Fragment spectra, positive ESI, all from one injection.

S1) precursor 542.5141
1. 81.071 ... 13 "C6H9+"
2. 83.086 ... 10 "C6H11+"
3. 85.102 ... 5 "C6H13+"
4. 86.061 ... 3 "C4H8NO+"
5. 93.071 ... 3 "C7H9+"
6. 95.086 ... 19 "C7H11+"
7. 97.102 ... 7 "C7H13+"
8. 107.087 ... 3 "C8H11+"
9. 109.102 ... 10 "C8H13+"
10. 121.102 ... 3 "C9H13+"
11. 123.118 ... 3 "C9H15+"
12. 135.118 ... 4 "C10H15+"
13. 238.256 ... 3
14. 250.257 ... 18
15. 251.260 ... 4
16. 256.266 ... 4 "C16H34NO+"
17. 264.273 ... 19
18. 268.263 ... 27 "C17H34NO+"
19. 278.286 ... 4 "C19H36N+"
20. 282.279 ... 31 "C18H36NO+"
21. 283.288 ... 4
22. 286.274 ... 39 "C17H36NO2+"
23. 287.281 ... 9
24. 296.299 ... 11
25. 300.289 ... 36 "C18H38NO2+"
26. 301.297 ... 8
27. 304.288 ... 3
28. 314.310 ... 13
29. 318.307 ... 9
30. 447.354 ... 3
31. 506.392 ... 3
32. 506.495 ... 7 "C33H64NO2+"
33. 520.946 ... 3
34. 524.504 ... 28 "C33H66NO3+"
35. 525.507 ... 14
36. 542.513 ... 100 "C33H68NO4+ precursor"
What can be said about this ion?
Likely the lipid Cer 33:0;O3 (C33H67NO4, [M+H]+). (p = 0.88). tR 504 s.

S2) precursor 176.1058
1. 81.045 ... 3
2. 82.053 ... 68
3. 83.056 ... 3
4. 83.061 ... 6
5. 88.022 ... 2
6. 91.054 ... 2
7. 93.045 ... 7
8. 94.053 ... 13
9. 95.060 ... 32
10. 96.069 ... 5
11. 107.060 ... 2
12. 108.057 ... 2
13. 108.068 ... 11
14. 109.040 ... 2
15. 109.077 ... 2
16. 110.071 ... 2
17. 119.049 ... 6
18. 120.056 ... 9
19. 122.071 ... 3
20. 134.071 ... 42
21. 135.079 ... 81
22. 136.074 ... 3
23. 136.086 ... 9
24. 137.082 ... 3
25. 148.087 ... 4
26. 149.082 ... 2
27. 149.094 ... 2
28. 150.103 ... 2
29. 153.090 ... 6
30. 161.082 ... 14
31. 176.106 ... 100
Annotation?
No confident formula. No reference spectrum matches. tR 504 s.

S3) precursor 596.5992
1. 81.070 ... 35 "C6H9+"
2. 83.086 ... 30 "C6H11+"
3. 85.066 ... 11 "C5H9O+"
4. 85.101 ... 17 "C6H13+"
5. 88.076 ... 6
6. 89.061 ... 4
7. 95.086 ... 40 "C7H11+"
8. 97.101 ... 34 "C7H13+"
9. 102.093 ... 10
10. 109.102 ... 27 "C8H13+"
11. 111.117 ... 18 "C8H15+"
12. 121.103 ... 9
13. 123.117 ... 18 "C9H15+"
14. 125.133 ... 7 "C9H17+"
15. 135.118 ... 4 "C10H15+"
16. 137.134 ... 11
17. 257.251 ... 4
18. 269.250 ... 4 "C17H33O2+"
19. 282.283 ... 10
20. 283.235 ... 4
21. 283.267 ... 62
22. 284.271 ... 12
23. 296.298 ... 4
24. 300.289 ... 14 "C18H38NO2+"
25. 301.297 ... 4
26. 310.314 ... 4
27. 311.300 ... 11
28. 312.325 ... 15 "C20H42NO+"
29. 323.330 ... 31 "C22H43O+"
30. 324.339 ... 9
31. 328.326 ... 4
32. 340.358 ... 77 "C22H46NO+"
33. 341.364 ... 20
34. 447.350 ... 7
35. 579.581 ... 10
36. 596.600 ... 100 "C38H78NO3+ precursor"
Identity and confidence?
Best ion formula, uncertain: C38H78NO3+. (p = 0.58). tR 505 s.

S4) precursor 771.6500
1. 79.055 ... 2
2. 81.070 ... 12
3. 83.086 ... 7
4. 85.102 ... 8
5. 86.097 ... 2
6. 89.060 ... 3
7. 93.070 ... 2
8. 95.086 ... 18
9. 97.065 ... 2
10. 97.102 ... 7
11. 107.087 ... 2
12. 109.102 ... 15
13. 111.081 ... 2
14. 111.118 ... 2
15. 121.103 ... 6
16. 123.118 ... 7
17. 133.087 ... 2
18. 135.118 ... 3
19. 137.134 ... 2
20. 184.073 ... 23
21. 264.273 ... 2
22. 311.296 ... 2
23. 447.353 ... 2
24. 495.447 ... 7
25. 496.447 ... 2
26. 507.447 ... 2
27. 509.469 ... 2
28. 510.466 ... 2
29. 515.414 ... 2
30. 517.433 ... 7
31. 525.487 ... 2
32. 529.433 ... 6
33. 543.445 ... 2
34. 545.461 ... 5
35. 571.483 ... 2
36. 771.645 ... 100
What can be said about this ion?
Small ions: 137.134 C10H17+, 135.118 C10H15+, 111.118 C8H15+, 109.102 C8H13+, 107.087 C8H11+, 97.102 C7H13+, 95.086 C7H11+, 93.070 C7H9+, 89.060 C4H9O2+, 86.097 C5H12N+, 85.102 C6H13+, 83.086 C6H11+, 81.070 C6H9+, 79.055 C6H7+. No confident formula. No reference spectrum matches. tR 506 s.

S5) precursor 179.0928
1. 95.060 ... 24 "C5H7N2+"
2. 96.056 ... 5 "C4H6N3+"
3. 97.076 ... 3
4. 110.071 ... 5 "C5H8N3+"
5. 112.087 ... 2
6. 119.049 ... 4
7. 120.056 ... 6 "C6H6N3+"
8. 136.087 ... 4
9. 137.082 ... 100 "C6H9N4+"
10. 138.066 ... 3
11. 138.086 ... 7
12. 138.102 ... 4
13. 139.074 ... 2
14. 139.098 ... 3
15. 161.082 ... 3
16. 179.093 ... 19 "C8H11N4O+ precursor"
Best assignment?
Likely formula C8H10N4O ([M+H]+, ion C8H11N4O+). (p = 0.83). tR 507 s.

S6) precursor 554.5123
1. 79.055 ... 4 "C6H7+"
2. 81.070 ... 23 "C6H9+"
3. 83.087 ... 12 "C6H11+"
4. 91.058 ... 15
5. 93.071 ... 7 "C7H9+"
6. 95.086 ... 23 "C7H11+"
7. 97.102 ... 9 "C7H13+"
8. 107.087 ... 10 "C8H11+"
9. 109.101 ... 14 "C8H13+"
10. 121.101 ... 12 "C9H13+"
11. 135.118 ... 10
12. 223.064 ... 12
13. 225.047 ... 8
14. 254.252 ... 6
15. 262.257 ... 7
16. 264.269 ... 29 "C18H34N+"
17. 268.267 ... 4
18. 270.281 ... 6 "C17H36NO+"
19. 280.267 ... 10
20. 282.279 ... 44 "C18H36NO+"
21. 283.287 ... 8
22. 285.009 ... 12
23. 286.279 ... 13
24. 298.278 ... 14
25. 299.061 ... 11
26. 300.289 ... 66 "C18H38NO2+"
27. 301.293 ... 13
28. 318.299 ... 14 "C18H40NO3+"
29. 355.070 ... 19
30. 356.077 ... 6
31. 447.355 ... 6
32. 518.502 ... 4
33. 536.504 ... 28 "C34H66NO3+"
34. 537.509 ... 12
35. 538.527 ... 10
36. 554.512 ... 100 "C34H68NO4+ precursor"
What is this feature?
Tentatively the lipid Cer 34:1;O3 (C34H67NO4, [M+H]+). (p = 0.58). tR 508 s.

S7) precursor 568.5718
1. 81.070 ... 16 "C6H9+"
2. 83.086 ... 18 "C6H11+"
3. 85.102 ... 13 "C6H13+"
4. 89.060 ... 4
5. 93.070 ... 4 "C7H9+"
6. 95.085 ... 19 "C7H11+"
7. 97.101 ... 18 "C7H13+"
8. 109.101 ... 16 "C8H13+"
9. 111.118 ... 5 "C8H15+"
10. 121.103 ... 10 "C9H13+"
11. 123.118 ... 4 "C9H15+"
12. 133.087 ... 4
13. 135.118 ... 4
14. 177.091 ... 15
15. 252.271 ... 9
16. 254.251 ... 4
17. 264.272 ... 12
18. 268.267 ... 13
19. 270.283 ... 5
20. 272.262 ... 9
21. 278.289 ... 9
22. 282.279 ... 67 "C18H36NO+"
23. 283.285 ... 16
24. 284.298 ... 8
25. 286.274 ... 19 "C17H36NO2+"
26. 294.318 ... 4 "C20H40N+"
27. 296.299 ... 10
28. 300.289 ... 100 "C18H38NO2+"
29. 301.292 ... 20
30. 311.300 ... 9
31. 312.326 ... 50 "C20H42NO+"
32. 313.329 ... 17
33. 314.310 ... 12
34. 333.287 ... 5
35. 447.350 ... 4
36. 568.571 ... 94 "C36H74NO3+ precursor"
What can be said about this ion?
Tentatively the lipid Cer 36:0;O2 (C36H73NO3, [M+H]+). This scan alone may not settle the call. (p = 0.59). tR 509 s.

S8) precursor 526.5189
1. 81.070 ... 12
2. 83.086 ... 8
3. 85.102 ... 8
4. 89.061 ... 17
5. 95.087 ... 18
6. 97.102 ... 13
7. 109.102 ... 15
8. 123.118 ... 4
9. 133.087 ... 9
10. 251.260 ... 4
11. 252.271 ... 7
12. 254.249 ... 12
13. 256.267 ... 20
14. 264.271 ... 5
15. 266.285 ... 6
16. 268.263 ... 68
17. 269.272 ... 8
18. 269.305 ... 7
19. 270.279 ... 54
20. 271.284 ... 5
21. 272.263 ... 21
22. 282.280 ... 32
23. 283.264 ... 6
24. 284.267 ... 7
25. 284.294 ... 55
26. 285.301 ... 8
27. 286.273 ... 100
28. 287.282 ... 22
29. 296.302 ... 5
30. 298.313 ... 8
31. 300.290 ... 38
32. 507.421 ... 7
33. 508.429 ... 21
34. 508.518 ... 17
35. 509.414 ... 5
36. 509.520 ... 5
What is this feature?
Formula candidates: C33H68NO3+ 0.76. If right, neutral C33H67NO3, [M+H]+. Assuming C33H68NO3+: peaks explained: 300.290 C18H38NO2+, 286.273 C17H36NO2+, 284.294 C18H38NO+, 283.264 C18H35O2+, 282.280 C18H36NO+, 270.279 C17H36NO+, 268.263 C17H34NO+, 266.285 C18H36N+, 254.249 C16H32NO+, 123.118 C9H15+, 109.102 C8H13+, 97.102 C7H13+, 95.087 C7H11+, 85.102 C6H13+, 83.086 C6H11+, 81.070 C6H9+. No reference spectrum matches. tR 509 s.

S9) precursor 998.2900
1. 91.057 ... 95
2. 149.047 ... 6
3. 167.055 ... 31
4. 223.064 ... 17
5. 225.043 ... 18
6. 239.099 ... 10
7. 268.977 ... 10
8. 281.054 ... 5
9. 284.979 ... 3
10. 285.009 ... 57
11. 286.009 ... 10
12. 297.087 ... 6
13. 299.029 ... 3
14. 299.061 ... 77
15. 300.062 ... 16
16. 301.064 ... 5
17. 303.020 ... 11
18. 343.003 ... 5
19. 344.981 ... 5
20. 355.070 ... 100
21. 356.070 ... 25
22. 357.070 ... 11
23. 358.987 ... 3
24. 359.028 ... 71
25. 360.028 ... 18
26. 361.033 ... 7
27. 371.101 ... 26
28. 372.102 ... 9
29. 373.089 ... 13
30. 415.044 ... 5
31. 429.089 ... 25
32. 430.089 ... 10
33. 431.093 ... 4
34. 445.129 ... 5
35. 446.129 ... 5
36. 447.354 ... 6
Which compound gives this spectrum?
Likely siloxane background ion. (p = 0.95). tR 509 s.

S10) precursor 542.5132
1. 81.071 ... 12 "C6H9+"
2. 83.086 ... 12 "C6H11+"
3. 85.076 ... 13
4. 85.102 ... 4 "C6H13+"
5. 90.056 ... 4 "C3H8NO2+"
6. 93.071 ... 8 "C7H9+"
7. 95.086 ... 16 "C7H11+"
8. 97.065 ... 2 "C6H9O+"
9. 97.102 ... 4 "C7H13+"
10. 109.102 ... 8 "C8H13+"
11. 121.102 ... 3 "C9H13+"
12. 123.118 ... 3 "C9H15+"
13. 135.118 ... 2 "C10H15+"
14. 250.254 ... 17 "C17H32N+"
15. 254.250 ... 3
16. 256.267 ... 8
17. 257.270 ... 3
18. 264.268 ... 15 "C18H34N+"
19. 268.267 ... 21
20. 269.269 ... 6
21. 272.260 ... 3 "C16H34NO2+"
22. 282.280 ... 17 "C18H36NO+"
23. 283.287 ... 3
24. 284.266 ... 2
25. 286.273 ... 35 "C17H36NO2+"
26. 287.282 ... 9
27. 296.298 ... 6
28. 300.289 ... 26 "C18H38NO2+"
29. 301.297 ... 10
30. 304.288 ... 6
31. 314.307 ... 5 "C19H40NO2+"
32. 318.304 ... 3
33. 506.500 ... 3
34. 524.503 ... 25 "C33H66NO3+"
35. 525.514 ... 11
36. 542.513 ... 100 "C33H68NO4+ precursor"
Identity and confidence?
Likely formula C33H67NO4 ([M+H]+, ion C33H68NO4+). (p = 0.97). tR 510 s.

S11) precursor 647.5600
1. 79.055 ... 1 "C6H7+"
2. 81.071 ... 4 "C6H9+"
3. 83.086 ... 2 "C6H11+"
4. 85.102 ... 1 "C6H13+"
5. 93.071 ... 2 "C7H9+"
6. 95.086 ... 4 "C7H11+"
7. 97.102 ... 1 "C7H13+"
8. 109.102 ... 3 "C8H13+"
9. 121.094 ... 1
10. 121.102 ... 2 "C9H13+"
11. 123.118 ... 1 "C9H15+"
12. 133.102 ... 1 "C10H13+"
13. 135.118 ... 1
14. 147.119 ... 1
15. 149.135 ... 1
16. 222.171 ... 1
17. 262.254 ... 1
18. 264.273 ... 3
19. 282.284 ... 1
20. 341.310 ... 3
21. 363.291 ... 1
22. 647.558 ... 100 "C39H76NaO5+ precursor"
What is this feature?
Best ion formula, uncertain: C39H76NaO5+. (p = 0.87). tR 510 s.

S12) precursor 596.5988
1. 81.071 ... 41 "C6H9+"
2. 83.086 ... 41 "C6H11+"
3. 85.065 ... 23 "C5H9O+"
4. 85.101 ... 21 "C6H13+"
5. 88.076 ... 6
6. 89.061 ... 10
7. 95.086 ... 55 "C7H11+"
8. 97.101 ... 41 "C7H13+"
9. 102.092 ... 4
10. 107.086 ... 4 "C8H11+"
11. 109.101 ... 38 "C8H13+"
12. 111.117 ... 22 "C8H15+"
13. 123.117 ... 19 "C9H15+"
14. 125.134 ... 10 "C9H17+"
15. 127.113 ... 4 "C8H15O+"
16. 135.118 ... 6 "C10H15+"
17. 137.134 ... 10 "C10H17+"
18. 151.149 ... 5 "C11H19+"
19. 239.241 ... 5
20. 282.282 ... 10
21. 283.262 ... 67 "C18H35O2+"
22. 284.271 ... 10
23. 285.246 ... 5
24. 300.294 ... 13
25. 309.283 ... 6
26. 310.313 ... 6 "C20H40NO+"
27. 311.300 ... 12
28. 312.330 ... 15
29. 323.330 ... 56 "C22H43O+"
30. 324.341 ... 12
31. 337.352 ... 4
32. 340.357 ... 77 "C22H46NO+"
33. 341.367 ... 18
34. 447.351 ... 9
35. 579.579 ... 15
36. 596.599 ... 100 "C38H78NO3+ precursor"
Identity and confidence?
Best ion formula, uncertain: C38H78NO3+. (p = 0.59). tR 511 s.

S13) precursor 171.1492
1. 83.061 ... 3 "C4H7N2+"
2. 83.086 ... 12 "C6H11+"
3. 84.045 ... 2
4. 85.077 ... 3 "C4H9N2+"
5. 86.061 ... 2
6. 89.071 ... 65 "C3H9N2O+"
7. 90.075 ... 3
8. 91.029 ... 4
9. 98.071 ... 5
10. 101.072 ... 2
11. 110.072 ... 3
12. 111.093 ... 3 "C6H11N2+"
13. 112.077 ... 2
14. 112.088 ... 2
15. 113.107 ... 5 "C6H13N2+"
16. 124.088 ... 5
17. 126.104 ... 6
18. 129.989 ... 2
19. 130.062 ... 2
20. 132.056 ... 6
21. 154.134 ... 4
22. 171.149 ... 100 "C9H19N2O+ precursor"
Identity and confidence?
Likely formula C9H18N2O ([M+H]+, ion C9H19N2O+). (p = 0.82). tR 511 s.

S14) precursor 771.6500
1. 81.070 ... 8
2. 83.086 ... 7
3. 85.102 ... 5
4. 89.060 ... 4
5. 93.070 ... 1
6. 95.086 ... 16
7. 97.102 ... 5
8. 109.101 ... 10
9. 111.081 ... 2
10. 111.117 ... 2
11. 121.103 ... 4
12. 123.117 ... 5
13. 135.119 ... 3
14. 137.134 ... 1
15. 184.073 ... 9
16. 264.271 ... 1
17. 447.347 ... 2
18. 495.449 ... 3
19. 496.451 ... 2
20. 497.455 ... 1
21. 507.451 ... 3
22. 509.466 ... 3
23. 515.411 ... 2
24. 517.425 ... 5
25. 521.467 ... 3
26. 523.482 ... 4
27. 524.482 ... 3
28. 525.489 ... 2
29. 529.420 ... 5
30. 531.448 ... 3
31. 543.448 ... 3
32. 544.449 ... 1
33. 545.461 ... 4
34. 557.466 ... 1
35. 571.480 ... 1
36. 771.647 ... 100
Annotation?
Small ions: 137.134 C10H17+, 123.117 C9H15+, 121.103 C9H13+, 111.117 C8H15+, 109.101 C8H13+, 97.102 C7H13+, 95.086 C7H11+, 93.070 C7H9+, 89.060 C4H9O2+, 85.102 C6H13+, 83.086 C6H11+, 81.070 C6H9+. Possible markers: 89.060 (polyethylene glycol unit). No confident formula. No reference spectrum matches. tR 512 s.

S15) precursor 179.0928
1. 95.060 ... 24 "C5H7N2+"
2. 96.056 ... 4 "C4H6N3+"
3. 97.076 ... 3
4. 110.071 ... 6 "C5H8N3+"
5. 119.049 ... 4
6. 120.056 ... 6 "C6H6N3+"
7. 122.071 ... 2
8. 136.087 ... 4
9. 137.082 ... 100 "C6H9N4+"
10. 138.066 ... 3
11. 138.086 ... 7
12. 138.102 ... 5
13. 139.074 ... 2
14. 139.097 ... 3
15. 161.082 ... 3
16. 179.093 ... 18 "C8H11N4O+ precursor"
What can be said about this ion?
Likely formula C8H10N4O ([M+H]+, ion C8H11N4O+). (p = 0.83). tR 512 s.

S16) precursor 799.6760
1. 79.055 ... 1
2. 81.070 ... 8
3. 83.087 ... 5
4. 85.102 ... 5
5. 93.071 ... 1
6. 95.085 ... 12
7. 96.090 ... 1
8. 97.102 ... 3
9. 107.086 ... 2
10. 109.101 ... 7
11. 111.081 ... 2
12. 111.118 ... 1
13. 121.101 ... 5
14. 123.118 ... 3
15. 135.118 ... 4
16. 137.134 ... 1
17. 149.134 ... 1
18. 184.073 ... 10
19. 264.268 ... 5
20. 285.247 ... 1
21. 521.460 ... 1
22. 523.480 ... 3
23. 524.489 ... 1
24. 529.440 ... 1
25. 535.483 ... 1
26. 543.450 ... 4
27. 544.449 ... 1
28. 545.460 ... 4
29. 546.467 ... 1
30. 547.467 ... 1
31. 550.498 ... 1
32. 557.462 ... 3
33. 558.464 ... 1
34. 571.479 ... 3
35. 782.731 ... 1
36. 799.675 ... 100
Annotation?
Small ions: 137.134 C10H17+, 123.118 C9H15+, 121.101 C9H13+, 111.118 C8H15+, 111.081 C7H11O+, 109.101 C8H13+, 107.086 C8H11+, 97.102 C7H13+, 95.085 C7H11+, 93.071 C7H9+, 85.102 C6H13+, 83.087 C6H11+, 81.070 C6H9+, 79.055 C6H7+. No confident formula. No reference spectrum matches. tR 513 s.

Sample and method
MS platform: Q Exactive
Preparation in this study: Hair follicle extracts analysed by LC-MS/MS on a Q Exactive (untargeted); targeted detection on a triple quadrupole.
Run type: standard
Study: hair follicles propimycin detection
MassIVE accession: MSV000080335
